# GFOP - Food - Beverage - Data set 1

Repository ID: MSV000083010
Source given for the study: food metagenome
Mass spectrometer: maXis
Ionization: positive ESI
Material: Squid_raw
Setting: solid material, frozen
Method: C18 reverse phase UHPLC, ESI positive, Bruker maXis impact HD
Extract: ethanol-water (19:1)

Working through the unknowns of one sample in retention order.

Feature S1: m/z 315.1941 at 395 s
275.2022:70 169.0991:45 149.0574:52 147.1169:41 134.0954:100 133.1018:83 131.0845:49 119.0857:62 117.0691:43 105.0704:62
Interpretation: The ion is C18H28NaO3+. Another ion of the same compound would help confirm this. (p = 0.90).
Annotated peaks: m/z 149.0574 C7H10NaO2+; m/z 147.1169 C11H15+; m/z 133.1018 C10H13+; m/z 131.0845 C10H11+; m/z 119.0857 C9H11+; m/z 117.0691 C9H9+; m/z 105.0704 C8H9+

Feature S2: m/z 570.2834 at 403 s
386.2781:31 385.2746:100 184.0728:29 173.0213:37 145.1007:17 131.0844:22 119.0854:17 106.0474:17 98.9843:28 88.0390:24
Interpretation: Probably LPS 22:6, C28H44NO9P, as [M+H]+. (p = 0.79).
Annotated peaks: m/z 385.2746 C25H37O3+; m/z 184.0728 C5H15NO4P+; m/z 173.0213 C3H10O6P+; m/z 145.1007 C11H13+; m/z 131.0844 C10H11+; m/z 119.0854 C9H11+; m/z 98.9843 H4O4P+; m/z 88.0390 C3H6NO2+

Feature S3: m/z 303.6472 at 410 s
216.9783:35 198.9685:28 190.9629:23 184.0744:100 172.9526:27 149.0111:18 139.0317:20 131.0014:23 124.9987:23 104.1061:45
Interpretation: Not annotated.

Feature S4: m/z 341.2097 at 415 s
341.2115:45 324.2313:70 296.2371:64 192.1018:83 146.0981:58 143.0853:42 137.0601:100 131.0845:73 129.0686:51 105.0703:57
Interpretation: Best ion formula, uncertain: C20H30NaO3+. A better scan would help confirm this. (p = 0.68).
Annotated peaks: m/z 341.2115 precursor; m/z 143.0853 C11H11+; m/z 137.0601 C8H9O2+; m/z 131.0845 C10H11+; m/z 129.0686 C10H9+; m/z 105.0703 C8H9+

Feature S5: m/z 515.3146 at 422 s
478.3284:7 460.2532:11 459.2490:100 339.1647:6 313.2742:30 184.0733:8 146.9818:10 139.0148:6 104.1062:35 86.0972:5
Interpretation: Neutral losses: C4H8 to 459.2490. Fragments with one fitting formula: 104.1062 C5H14NO+, 86.0972 C5H12N+. Commonly read as 104.1062 (choline), though other structures fit.

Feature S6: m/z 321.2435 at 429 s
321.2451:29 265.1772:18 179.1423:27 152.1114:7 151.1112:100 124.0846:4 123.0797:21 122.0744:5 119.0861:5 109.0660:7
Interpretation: Ion C20H33O3+, likely [M+H]+ of C20H32O3; structure open. (p = 0.86).
Annotated peaks: m/z 321.2451 precursor; m/z 179.1423 C12H19O+; m/z 151.1112 C10H15O+; m/z 123.0797 C8H11O+; m/z 119.0861 C9H11+
Candidates for C20H32O3 [M+H]+, with the chance of each: 11-(3,4-dimethyl-5-propylfuran-2-yl)undec-10-enoic acid, CCCc1oc(C=CCCCCCCCCC(=O)O)c(C)c1C, p=57%; none of these, p=43%

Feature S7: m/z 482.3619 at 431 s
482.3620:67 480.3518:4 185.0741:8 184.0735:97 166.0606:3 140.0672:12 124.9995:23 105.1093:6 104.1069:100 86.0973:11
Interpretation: Probably LPC O-16:0, C24H52NO6P, as [M+H]+. (p = 0.74).
Annotated peaks: m/z 482.3620 precursor; m/z 184.0735 C5H15NO4P+; m/z 124.9995 C2H6O4P+; m/z 104.1069 C5H14NO+

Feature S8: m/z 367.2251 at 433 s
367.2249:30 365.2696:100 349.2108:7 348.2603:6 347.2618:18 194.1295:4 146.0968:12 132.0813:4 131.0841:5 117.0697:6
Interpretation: Best ion formula, uncertain: C17H36O6P+. The call may need more than this one scan. Much of the strong signal is not assigned to this ion.

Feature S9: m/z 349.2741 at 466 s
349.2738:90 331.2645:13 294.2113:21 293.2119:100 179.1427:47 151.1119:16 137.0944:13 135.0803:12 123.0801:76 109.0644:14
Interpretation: Ion C22H37O3+, likely [M+H]+ of C22H36O3; structure open. (p = 0.80).
Annotated peaks: m/z 349.2738 precursor; m/z 331.2645 C22H35O2+ loss of H2O; m/z 293.2119 C18H29O3+ loss of C4H8; m/z 179.1427 C12H19O+; m/z 151.1119 C10H15O+; m/z 135.0803 C9H11O+; m/z 123.0801 C8H11O+; m/z 109.0644 C7H9O+
Candidates for C22H36O3 [M+H]+, with the chance of each: CCCC=Cc1oc(CCCCCCCCCCC(=O)O)c(C)c1C, p=40%; none of these, p=60%

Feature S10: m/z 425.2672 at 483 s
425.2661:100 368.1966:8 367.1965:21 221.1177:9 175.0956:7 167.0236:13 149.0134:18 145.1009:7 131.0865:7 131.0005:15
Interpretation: Best ion formula, uncertain: C25H38NaO4+. Another ion of the same compound would help confirm this.

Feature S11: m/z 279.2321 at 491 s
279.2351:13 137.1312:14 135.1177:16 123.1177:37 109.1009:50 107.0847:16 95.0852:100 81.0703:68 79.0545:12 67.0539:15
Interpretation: Probably FA 18:3, C18H30O2, as [M+H]+. (p = 0.80).
Annotated peaks: m/z 137.1312 C10H17+; m/z 109.1009 C8H13+; m/z 107.0847 C8H11+; m/z 95.0852 C7H11+; m/z 81.0703 C6H9+; m/z 79.0545 C6H7+; m/z 67.0539 C5H7+

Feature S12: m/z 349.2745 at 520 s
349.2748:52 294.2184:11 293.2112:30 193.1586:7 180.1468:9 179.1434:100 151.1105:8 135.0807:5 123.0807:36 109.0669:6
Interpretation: Tentatively 12,15-Epoxy-13,14-dimethyleicosa-10,12,14-trienoic acid, CCCCCc1oc(C=CCCCCCCCCC(=O)O)c(C)c1C or a related isomer (C22H36O3, [M+H]+). (p = 0.51).
Annotated peaks: m/z 349.2748 precursor; m/z 294.2184 C18H30O3+•; m/z 293.2112 C18H29O3+ loss of C4H8; m/z 193.1586 C13H21O+; m/z 179.1434 C12H19O+; m/z 151.1105 C10H15O+; m/z 135.0807 C9H11O+; m/z 123.0807 C8H11O+
Candidates for C22H36O3 [M+H]+, with the chance of each: 12,15-Epoxy-13,14-dimethyleicosa-10,12,14-trienoic acid, CCCCCc1oc(C=CCCCCCCCCC(=O)O)c(C)c1C, p=31%; 10-(4-octylfuran-3-yl)dec-8-enoic acid, CCCCCCCCc1cocc1CC=CCCCCCCC(=O)O, p=4%; none of these, p=65%

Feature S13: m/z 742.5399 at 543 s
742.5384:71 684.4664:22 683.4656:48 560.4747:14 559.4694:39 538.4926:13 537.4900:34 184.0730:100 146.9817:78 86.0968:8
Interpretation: Best ion formula, uncertain: C39H78NNaO8P+. Likely class: Glycerophospholipids. (p = 0.82).
Annotated peaks: m/z 742.5384 precursor; m/z 146.9817 C2H5NaO4P+; m/z 86.0968 C5H12N+

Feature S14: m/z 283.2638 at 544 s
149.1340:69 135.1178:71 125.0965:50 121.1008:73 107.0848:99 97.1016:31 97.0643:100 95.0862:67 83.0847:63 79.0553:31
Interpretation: Ion C18H35O2+, likely [M+H]+ of C18H34O2; structure open. (p = 0.83).
Annotated peaks: m/z 125.0965 C8H13O+; m/z 121.1008 C9H13+; m/z 107.0848 C8H11+; m/z 97.1016 C7H13+; m/z 97.0643 C6H9O+; m/z 95.0862 C7H11+; m/z 83.0847 C6H11+

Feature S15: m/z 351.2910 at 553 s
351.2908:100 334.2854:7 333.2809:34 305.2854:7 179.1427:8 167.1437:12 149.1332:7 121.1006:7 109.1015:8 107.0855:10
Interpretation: The ion is C22H39O3+.

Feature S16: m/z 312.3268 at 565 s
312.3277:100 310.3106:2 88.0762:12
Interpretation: Ion C20H42NO+, likely [M+H]+ of C20H41NO; structure open. (p = 0.88).
Annotated peaks: m/z 312.3277 precursor; m/z 88.0762 C4H10NO+
Candidates for C20H41NO [M+H]+, with the chance of each: 4-hexadecylmorpholine, CCCCCCCCCCCCCCCCN1CCOCC1, p=20%; none of these, p=80%

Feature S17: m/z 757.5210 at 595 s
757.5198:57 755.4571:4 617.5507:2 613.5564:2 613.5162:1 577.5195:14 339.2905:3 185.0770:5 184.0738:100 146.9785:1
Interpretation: Best ion formula, uncertain: C41H75NO9P+. What was isolated is the M+1 isotope of that ion. (p = 0.69)

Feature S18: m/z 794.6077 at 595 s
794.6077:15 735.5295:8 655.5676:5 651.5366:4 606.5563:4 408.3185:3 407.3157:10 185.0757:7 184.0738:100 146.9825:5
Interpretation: Tentatively the lipid PC O-38:5 (C46H84NO7P, [M+H]+). A better scan would help confirm this. (p = 0.66).
Annotated peaks: m/z 794.6077 precursor; m/z 735.5295 C43H76O7P+ loss of C3H9N; m/z 655.5676 C43H75O4+; m/z 407.3157 C25H43O4+; m/z 184.0738 C5H15NO4P+

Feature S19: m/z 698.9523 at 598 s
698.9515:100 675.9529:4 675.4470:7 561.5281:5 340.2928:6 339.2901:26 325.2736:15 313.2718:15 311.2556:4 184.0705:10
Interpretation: Not annotated.

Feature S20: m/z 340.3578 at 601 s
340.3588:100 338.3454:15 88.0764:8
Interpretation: The ion is C22H46NO+. A better scan would help confirm this.

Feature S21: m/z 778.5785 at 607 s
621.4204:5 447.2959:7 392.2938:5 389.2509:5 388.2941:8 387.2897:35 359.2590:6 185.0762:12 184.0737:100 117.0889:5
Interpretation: Best ion formula, uncertain: C45H81NO7P+. (p = 0.82).
Annotated peaks: m/z 387.2897 C25H39O3+; m/z 359.2590 C23H35O3+; m/z 184.0737 C5H15NO4P+

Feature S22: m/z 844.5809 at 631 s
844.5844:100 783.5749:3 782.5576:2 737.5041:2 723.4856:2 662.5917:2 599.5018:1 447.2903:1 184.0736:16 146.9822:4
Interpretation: Best ion formula, uncertain: C49H83NO8P+. A better scan would help confirm this. (p = 0.74).
Annotated peaks: m/z 844.5844 precursor; m/z 599.5018 C39H67O4+; m/z 447.2903 C30H39O3+; m/z 184.0736 C5H15NO4P+

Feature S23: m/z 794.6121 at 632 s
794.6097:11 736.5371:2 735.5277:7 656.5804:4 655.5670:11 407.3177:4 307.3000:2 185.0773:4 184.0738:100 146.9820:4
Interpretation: Probably PC O-38:5, C46H84NO7P, as [M+H]+. (p = 0.82).
Annotated peaks: m/z 794.6097 precursor; m/z 735.5277 C43H76O7P+ loss of C3H9N; m/z 655.5670 C43H75O4+; m/z 184.0738 C5H15NO4P+

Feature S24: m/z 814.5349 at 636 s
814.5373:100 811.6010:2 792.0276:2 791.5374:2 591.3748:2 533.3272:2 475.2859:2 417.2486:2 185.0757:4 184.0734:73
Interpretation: Best ion formula, uncertain: C47H77NO8P+. A better scan would help confirm this. (p = 0.73).
Annotated peaks: m/z 814.5373 precursor; m/z 184.0734 C5H15NO4P+

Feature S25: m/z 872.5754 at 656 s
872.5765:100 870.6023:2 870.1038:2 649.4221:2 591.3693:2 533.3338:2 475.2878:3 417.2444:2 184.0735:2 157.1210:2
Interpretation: Best ion formula, uncertain: C50H83NO9P+. A better scan would help confirm this. (p = 0.69).
Annotated peaks: m/z 872.5765 precursor; m/z 649.4221 C37H62O7P+; m/z 591.3693 C37H51O6+; m/z 184.0735 C5H15NO4P+; m/z 157.1210 C9H17O2+

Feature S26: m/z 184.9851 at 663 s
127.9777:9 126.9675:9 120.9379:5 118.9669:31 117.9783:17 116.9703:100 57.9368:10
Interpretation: Reads as inorganic or metal-containing ion. (p = 0.80)

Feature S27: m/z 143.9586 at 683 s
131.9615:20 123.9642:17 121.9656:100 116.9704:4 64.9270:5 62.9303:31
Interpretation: Reads as inorganic or metal-containing ion. (p = 0.80)

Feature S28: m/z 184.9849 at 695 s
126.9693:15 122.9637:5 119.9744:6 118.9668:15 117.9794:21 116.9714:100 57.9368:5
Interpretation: Reads as inorganic or metal-containing ion. (p = 0.80)

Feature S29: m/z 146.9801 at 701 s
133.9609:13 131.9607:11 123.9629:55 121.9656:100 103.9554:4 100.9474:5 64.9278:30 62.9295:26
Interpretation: Reads as inorganic or metal-containing ion. (p = 0.80)

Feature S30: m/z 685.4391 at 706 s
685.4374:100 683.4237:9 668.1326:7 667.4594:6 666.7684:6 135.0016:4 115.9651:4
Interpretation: Best ion formula, uncertain: C42H63NaO4P+. Another ion of the same compound would help confirm this.
